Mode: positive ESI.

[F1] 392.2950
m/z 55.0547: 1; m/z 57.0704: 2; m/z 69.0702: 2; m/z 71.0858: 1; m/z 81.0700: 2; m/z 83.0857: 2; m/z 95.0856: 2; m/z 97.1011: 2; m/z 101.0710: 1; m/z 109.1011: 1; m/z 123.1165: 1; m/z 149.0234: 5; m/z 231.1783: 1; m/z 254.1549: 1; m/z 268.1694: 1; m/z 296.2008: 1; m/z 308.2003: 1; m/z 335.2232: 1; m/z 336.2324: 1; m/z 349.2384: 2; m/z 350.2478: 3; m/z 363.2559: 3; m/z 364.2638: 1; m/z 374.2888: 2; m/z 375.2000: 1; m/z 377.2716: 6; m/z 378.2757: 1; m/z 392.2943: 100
Mass differences fit C2H4 to 364.2638, C3H6 to 350.2478, C4H8 to 336.2324. Low-mass fragments fit 123.1165 C9H15+, 109.1011 C8H13+, 101.0710 C4H9N2O+, 97.1011 C7H13+, 95.0856 C7H11+, 83.0857 C6H11+, 81.0700 C6H9+, 71.0858 C5H11+, 69.0702 C5H9+, 57.0704 C4H9+, 55.0547 C4H7+. RT = 239 s

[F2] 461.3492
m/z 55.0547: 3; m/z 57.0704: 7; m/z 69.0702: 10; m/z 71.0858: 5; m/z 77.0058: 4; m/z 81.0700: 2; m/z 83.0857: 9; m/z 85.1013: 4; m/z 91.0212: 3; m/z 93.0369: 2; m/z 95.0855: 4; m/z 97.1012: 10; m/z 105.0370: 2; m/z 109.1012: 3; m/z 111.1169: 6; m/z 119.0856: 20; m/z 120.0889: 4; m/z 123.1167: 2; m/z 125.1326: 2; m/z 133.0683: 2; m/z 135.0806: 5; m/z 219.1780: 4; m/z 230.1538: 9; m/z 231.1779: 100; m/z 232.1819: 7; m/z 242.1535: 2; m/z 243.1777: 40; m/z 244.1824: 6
Tentative composition C26H45N4O3+. This scan alone may not settle the call. Some main peaks are unassigned, so the spectrum may be mixed. RT = 234 s

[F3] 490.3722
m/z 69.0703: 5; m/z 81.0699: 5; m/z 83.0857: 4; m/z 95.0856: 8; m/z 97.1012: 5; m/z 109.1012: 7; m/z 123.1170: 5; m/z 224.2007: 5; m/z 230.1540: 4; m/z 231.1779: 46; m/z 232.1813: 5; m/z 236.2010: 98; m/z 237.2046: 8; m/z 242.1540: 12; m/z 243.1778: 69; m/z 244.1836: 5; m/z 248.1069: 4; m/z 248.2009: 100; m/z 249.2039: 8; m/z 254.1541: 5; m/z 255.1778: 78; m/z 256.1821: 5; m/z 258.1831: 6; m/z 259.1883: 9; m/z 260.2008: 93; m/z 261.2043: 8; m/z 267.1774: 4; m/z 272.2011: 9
Low-mass fragments fit 123.1170 C9H15+, 109.1012 C8H13+, 97.1012 C7H13+, 95.0856 C7H11+, 69.0703 C5H9+. RT = 236 s

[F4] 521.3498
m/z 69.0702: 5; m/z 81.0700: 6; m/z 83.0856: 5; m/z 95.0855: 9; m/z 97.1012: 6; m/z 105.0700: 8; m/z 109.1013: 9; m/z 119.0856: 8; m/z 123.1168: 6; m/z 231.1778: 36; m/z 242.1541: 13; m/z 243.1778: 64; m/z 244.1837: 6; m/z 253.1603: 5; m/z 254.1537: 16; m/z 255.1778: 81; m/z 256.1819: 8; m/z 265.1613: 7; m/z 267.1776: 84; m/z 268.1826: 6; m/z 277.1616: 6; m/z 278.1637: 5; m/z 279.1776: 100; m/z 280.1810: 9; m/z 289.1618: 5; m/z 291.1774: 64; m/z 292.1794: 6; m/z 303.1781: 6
Low-mass fragments fit 123.1168 C9H15+, 119.0856 C9H11+, 109.1013 C8H13+, 105.0700 C8H9+, 97.1012 C7H13+, 95.0855 C7H11+, 83.0856 C6H11+, 81.0700 C6H9+, 69.0702 C5H9+. RT = 237 s

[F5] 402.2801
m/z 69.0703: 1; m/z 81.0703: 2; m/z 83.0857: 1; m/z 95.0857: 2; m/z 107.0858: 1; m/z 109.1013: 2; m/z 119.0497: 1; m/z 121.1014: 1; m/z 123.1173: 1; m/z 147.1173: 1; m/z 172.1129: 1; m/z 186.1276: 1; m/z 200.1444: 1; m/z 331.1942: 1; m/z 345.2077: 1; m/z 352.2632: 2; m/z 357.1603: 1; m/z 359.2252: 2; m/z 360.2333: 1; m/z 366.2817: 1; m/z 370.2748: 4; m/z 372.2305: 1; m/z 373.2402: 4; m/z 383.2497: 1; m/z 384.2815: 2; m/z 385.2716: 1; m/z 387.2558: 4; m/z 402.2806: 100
Mass differences fit C3H6 to 360.2333. Low-mass fragments fit 172.1129 C12H14N+, 147.1173 C11H15+, 123.1173 C9H15+, 121.1014 C9H13+, 109.1013 C8H13+, 107.0858 C8H11+, 95.0857 C7H11+, 83.0857 C6H11+, 81.0703 C6H9+, 69.0703 C5H9+. RT = 231 s

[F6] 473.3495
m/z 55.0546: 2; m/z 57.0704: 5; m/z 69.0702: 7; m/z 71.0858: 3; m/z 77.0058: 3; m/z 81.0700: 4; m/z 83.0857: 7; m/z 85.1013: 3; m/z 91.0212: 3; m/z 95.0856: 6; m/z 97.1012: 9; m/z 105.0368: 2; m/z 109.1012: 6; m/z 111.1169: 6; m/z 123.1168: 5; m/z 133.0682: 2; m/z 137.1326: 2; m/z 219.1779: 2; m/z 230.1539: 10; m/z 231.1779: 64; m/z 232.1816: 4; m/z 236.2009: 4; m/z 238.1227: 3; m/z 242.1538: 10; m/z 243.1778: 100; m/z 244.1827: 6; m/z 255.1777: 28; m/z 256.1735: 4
Low-mass fragments fit 111.1169 C8H15+, 109.1012 C8H13+, 97.1012 C7H13+, 95.0856 C7H11+, 83.0857 C6H11+, 69.0702 C5H9+. RT = 233 s

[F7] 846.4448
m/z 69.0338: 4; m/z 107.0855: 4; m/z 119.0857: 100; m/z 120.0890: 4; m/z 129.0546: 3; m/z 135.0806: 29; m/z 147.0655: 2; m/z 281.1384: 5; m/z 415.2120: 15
Tentative composition C48H64NO12+. Another ion of the same compound would help confirm this. (p = 0.69). RT = 232 s.
Assigned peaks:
m/z 69.0338 C4H5O+
m/z 107.0855 C8H11+
m/z 119.0857 C9H11+
m/z 135.0806 C9H11O+
m/z 281.1384 C15H21O5+
m/z 415.2120 C24H31O6+

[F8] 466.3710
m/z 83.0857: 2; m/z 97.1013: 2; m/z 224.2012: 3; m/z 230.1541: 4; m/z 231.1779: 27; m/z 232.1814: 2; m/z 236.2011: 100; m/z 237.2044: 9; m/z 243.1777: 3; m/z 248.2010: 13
Candidate ion formulas, none certain: C28H52NO2S+ (90% of fragment height). RT = 235 s

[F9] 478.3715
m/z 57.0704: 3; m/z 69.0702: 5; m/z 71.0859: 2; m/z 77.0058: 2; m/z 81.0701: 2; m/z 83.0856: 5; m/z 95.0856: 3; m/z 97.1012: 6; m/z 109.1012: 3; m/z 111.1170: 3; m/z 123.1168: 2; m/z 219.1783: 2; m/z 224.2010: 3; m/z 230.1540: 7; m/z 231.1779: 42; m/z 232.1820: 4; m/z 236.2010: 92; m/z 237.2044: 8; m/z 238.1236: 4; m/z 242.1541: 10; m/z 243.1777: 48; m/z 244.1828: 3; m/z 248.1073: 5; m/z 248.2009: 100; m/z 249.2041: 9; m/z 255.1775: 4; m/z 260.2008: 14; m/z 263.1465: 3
Candidate ion formulas, none certain: C29H52NO2S+ (92% of fragment height). Top candidate: [M+H]+ of C29H51NO2S. Under C29H52NO2S+: fragments: 260.2008 C17H26NO+, 255.1775 C15H27OS+, 248.2009 C16H26NO+, 243.1777 C14H27OS+, 242.1541 C16H20NO+, 236.2010 C15H26NO+, 231.1779 C13H27OS+, 230.1540 C15H20NO+, 97.1012 C7H13+, 83.0856 C6H11+, 69.0702 C5H9+. RT = 234 s

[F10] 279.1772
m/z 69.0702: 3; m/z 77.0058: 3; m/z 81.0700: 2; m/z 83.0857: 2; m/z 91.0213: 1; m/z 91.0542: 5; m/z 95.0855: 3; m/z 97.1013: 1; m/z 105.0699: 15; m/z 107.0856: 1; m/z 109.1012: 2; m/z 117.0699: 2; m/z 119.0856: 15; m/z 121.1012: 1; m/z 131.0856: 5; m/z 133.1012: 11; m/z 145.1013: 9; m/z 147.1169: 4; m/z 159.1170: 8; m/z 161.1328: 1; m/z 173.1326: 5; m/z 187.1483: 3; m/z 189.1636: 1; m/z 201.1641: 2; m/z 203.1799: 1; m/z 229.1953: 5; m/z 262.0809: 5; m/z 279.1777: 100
Low-mass fragments fit 173.1326 C13H17+, 161.1328 C12H17+, 159.1170 C12H15+, 147.1169 C11H15+, 145.1013 C11H13+, 133.1012 C10H13+, 131.0856 C10H11+, 121.1012 C9H13+, 119.0856 C9H11+, 117.0699 C9H9+, 109.1012 C8H13+, 107.0856 C8H11+, 105.0699 C8H9+, 97.1013 C7H13+, 95.0855 C7H11+, 91.0542 C7H7+, 83.0857 C6H11+, 81.0700 C6H9+, 69.0702 C5H9+. Candidate ion formulas, none certain: C17H27OS+ (95% of fragment height). RT = 238 s

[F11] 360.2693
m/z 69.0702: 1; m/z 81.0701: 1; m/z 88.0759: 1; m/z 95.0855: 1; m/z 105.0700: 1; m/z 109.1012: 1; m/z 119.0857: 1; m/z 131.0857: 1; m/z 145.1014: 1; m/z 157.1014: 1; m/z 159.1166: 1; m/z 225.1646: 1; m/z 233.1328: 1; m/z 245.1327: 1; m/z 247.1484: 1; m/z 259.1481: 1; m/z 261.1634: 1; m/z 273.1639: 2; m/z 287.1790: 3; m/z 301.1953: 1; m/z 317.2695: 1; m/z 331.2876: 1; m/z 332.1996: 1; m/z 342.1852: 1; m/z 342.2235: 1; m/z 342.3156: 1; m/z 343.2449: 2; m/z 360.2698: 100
Mass differences fit C3H9N to 301.1953. Low-mass fragments fit 159.1166 C12H15+, 157.1014 C12H13+, 145.1014 C11H13+, 131.0857 C10H11+, 119.0857 C9H11+, 109.1012 C8H13+, 105.0700 C8H9+, 95.0855 C7H11+, 88.0759 C4H10NO+, 81.0701 C6H9+, 69.0702 C5H9+. RT = 237 s

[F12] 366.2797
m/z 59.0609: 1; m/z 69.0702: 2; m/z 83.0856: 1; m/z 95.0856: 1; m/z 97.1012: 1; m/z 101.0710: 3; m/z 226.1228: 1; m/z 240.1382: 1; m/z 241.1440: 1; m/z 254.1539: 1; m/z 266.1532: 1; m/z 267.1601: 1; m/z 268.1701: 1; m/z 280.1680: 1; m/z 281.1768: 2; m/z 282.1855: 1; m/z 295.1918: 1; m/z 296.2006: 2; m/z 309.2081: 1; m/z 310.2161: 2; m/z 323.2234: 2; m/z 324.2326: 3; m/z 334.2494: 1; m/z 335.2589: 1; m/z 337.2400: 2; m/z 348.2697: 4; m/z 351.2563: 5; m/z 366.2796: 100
Tentative composition C25H36NO+. (p = 0.72). RT = 232 s.
Assigned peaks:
m/z 69.0702 C5H9+
m/z 83.0856 C6H11+
m/z 95.0856 C7H11+
m/z 97.1012 C7H13+
m/z 226.1228 C15H16NO+ (loss of C10H20)
m/z 240.1382 C16H18NO+ (loss of C9H18)
m/z 254.1539 C17H20NO+ (loss of C8H16)
m/z 266.1532 C18H20NO+ (loss of C7H16)
m/z 268.1701 C18H22NO+ (loss of C7H14)
m/z 281.1768 C19H23NO+•
m/z 282.1855 C19H24NO+ (loss of C6H12)
m/z 295.1918 C20H25NO+•
m/z 296.2006 C20H26NO+ (loss of C5H10)
m/z 309.2081 C21H27NO+•
m/z 310.2161 C21H28NO+ (loss of C4H8)
m/z 323.2234 C22H29NO+•
m/z 324.2326 C22H30NO+ (loss of C3H6)
m/z 337.2400 C23H31NO+•
m/z 348.2697 C25H34N+ (loss of H2O)
m/z 351.2563 C24H33NO+•
m/z 366.2796 C25H36NO+ (precursor)

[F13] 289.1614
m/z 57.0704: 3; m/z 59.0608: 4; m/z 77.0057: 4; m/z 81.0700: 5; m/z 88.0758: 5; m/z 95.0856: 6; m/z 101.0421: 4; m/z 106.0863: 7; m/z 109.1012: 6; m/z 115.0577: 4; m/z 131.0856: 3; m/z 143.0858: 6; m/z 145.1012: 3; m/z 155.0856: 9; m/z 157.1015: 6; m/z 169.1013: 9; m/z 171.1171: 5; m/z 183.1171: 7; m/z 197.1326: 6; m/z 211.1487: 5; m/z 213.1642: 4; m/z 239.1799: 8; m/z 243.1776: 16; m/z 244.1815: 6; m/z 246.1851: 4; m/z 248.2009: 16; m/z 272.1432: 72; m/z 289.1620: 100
Low-mass fragments fit 171.1171 C13H15+, 169.1013 C13H13+, 157.1015 C12H13+, 155.0856 C12H11+, 143.0858 C11H11+, 109.1012 C8H13+, 106.0863 C4H12NO2+, 95.0856 C7H11+, 88.0758 C4H10NO+, 81.0700 C6H9+, 59.0608 C2H7N2+. RT = 236 s

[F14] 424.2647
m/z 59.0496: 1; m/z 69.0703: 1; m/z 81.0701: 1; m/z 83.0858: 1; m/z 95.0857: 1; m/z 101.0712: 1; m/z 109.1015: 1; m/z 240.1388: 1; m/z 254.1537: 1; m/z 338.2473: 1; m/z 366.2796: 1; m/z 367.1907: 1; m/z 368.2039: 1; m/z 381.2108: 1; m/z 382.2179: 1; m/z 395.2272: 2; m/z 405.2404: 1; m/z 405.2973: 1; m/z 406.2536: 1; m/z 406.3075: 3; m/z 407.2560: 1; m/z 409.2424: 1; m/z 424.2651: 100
Tentative composition C21H39NNaO6+. Another ion of the same compound would help confirm this. RT = 240 s

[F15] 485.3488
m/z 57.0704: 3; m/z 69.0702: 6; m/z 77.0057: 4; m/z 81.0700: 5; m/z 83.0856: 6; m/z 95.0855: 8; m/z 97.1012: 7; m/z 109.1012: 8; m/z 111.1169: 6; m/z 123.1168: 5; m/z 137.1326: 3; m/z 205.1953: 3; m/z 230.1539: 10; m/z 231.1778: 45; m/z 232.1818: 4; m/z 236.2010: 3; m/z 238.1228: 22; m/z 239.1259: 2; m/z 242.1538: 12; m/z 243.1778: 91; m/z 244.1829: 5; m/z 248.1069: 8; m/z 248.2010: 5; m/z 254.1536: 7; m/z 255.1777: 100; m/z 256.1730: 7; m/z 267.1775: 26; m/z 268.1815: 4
Composition C28H45N4O3+; not identified further. This scan alone may not settle the call. Some main peaks are unassigned, so the spectrum may be mixed. RT = 233 s

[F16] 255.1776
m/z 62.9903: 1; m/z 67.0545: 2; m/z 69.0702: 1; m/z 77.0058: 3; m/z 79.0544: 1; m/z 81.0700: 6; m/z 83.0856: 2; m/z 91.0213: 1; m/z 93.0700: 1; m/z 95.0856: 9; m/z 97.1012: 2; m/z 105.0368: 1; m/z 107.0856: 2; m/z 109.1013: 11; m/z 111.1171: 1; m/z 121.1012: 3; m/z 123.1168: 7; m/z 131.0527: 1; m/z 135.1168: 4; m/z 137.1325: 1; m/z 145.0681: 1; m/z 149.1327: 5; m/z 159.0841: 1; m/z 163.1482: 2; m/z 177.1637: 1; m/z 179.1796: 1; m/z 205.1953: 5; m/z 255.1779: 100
Tentative composition C15H27OS+. (p = 0.76). RT = 236 s.
Assigned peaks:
m/z 62.9903 CH3OS+ (loss of C14H24)
m/z 67.0545 C5H7+ (loss of C10H20OS)
m/z 69.0702 C5H9+ (loss of C10H18OS)
m/z 77.0058 C2H5OS+ (loss of C13H22)
m/z 79.0544 C6H7+ (loss of C9H20OS)
m/z 81.0700 C6H9+ (loss of C9H18OS)
m/z 83.0856 C6H11+ (loss of C9H16OS)
m/z 91.0213 C3H7OS+ (loss of C12H20)
m/z 93.0700 C7H9+ (loss of C8H18OS)
m/z 95.0856 C7H11+ (loss of C8H16OS)
m/z 97.1012 C7H13+ (loss of C8H14OS)
m/z 105.0368 C4H9OS+ (loss of C11H18)
m/z 107.0856 C8H11+ (loss of C7H16OS)
m/z 109.1013 C8H13+ (loss of C7H14OS)
m/z 111.1171 C8H15+ (loss of C7H12OS)
m/z 121.1012 C9H13+ (loss of C6H14OS)
m/z 123.1168 C9H15+ (loss of C6H12OS)
m/z 131.0527 C6H11OS+ (loss of C9H16)
m/z 135.1168 C10H15+ (loss of C5H12OS)
m/z 137.1325 C10H17+ (loss of C5H10OS)
m/z 145.0681 C7H13OS+ (loss of C8H14)
m/z 149.1327 C11H17+ (loss of C4H10OS)
m/z 159.0841 C8H15OS+ (loss of C7H12)
m/z 163.1482 C12H19+ (loss of C3H8OS)
m/z 177.1637 C13H21+ (loss of C2H6OS)
m/z 179.1796 C13H23+ (loss of C2H4OS)
m/z 205.1953 C15H25+ (loss of H2OS)
m/z 255.1779 C15H27OS+ (precursor)

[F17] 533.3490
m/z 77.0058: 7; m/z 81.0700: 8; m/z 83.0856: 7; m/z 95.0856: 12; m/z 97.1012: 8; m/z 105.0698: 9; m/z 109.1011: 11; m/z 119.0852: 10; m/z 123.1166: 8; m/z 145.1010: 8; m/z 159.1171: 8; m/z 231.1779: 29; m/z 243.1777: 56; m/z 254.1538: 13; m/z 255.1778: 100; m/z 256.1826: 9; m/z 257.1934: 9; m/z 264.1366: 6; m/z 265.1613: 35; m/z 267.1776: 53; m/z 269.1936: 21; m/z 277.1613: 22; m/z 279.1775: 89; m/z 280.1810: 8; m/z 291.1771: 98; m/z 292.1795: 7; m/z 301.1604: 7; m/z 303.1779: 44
The ion at 267.1776 would be the monomer if this is a proton-bound dimer. Low-mass fragments fit 159.1171 C12H15+, 145.1010 C11H13+, 123.1166 C9H15+, 119.0852 C9H11+, 109.1011 C8H13+, 105.0698 C8H9+, 97.1012 C7H13+, 95.0856 C7H11+, 83.0856 C6H11+, 81.0700 C6H9+. RT = 240 s

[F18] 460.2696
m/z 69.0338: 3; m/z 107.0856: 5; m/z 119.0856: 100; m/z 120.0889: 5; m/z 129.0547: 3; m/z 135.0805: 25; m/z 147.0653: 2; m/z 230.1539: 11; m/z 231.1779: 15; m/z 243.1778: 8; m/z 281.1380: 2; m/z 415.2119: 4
Low-mass fragments fit 119.0856 C9H11+, 107.0856 C8H11+. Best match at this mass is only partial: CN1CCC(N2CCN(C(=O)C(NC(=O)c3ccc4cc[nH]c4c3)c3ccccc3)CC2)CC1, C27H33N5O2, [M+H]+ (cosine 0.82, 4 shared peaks). RT = 232 s

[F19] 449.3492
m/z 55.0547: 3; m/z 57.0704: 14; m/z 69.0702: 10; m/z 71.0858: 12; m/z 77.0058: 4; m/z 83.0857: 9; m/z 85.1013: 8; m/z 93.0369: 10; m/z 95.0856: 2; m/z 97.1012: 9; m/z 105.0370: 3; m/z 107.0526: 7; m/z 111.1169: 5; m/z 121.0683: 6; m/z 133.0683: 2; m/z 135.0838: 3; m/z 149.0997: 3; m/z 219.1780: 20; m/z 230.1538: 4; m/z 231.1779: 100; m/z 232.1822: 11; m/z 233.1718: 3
Low-mass fragments fit 111.1169 C8H15+, 97.1012 C7H13+, 85.1013 C6H13+, 83.0857 C6H11+, 71.0858 C5H11+, 69.0702 C5H9+, 57.0704 C4H9+. RT = 234 s

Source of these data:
Source given for the study: environmental samples
Mass spectrometer: Q Exactive
Preparation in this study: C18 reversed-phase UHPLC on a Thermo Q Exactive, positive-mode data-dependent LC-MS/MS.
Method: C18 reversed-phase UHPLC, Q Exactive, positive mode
Title: EMP 500 Metabolomics
Repository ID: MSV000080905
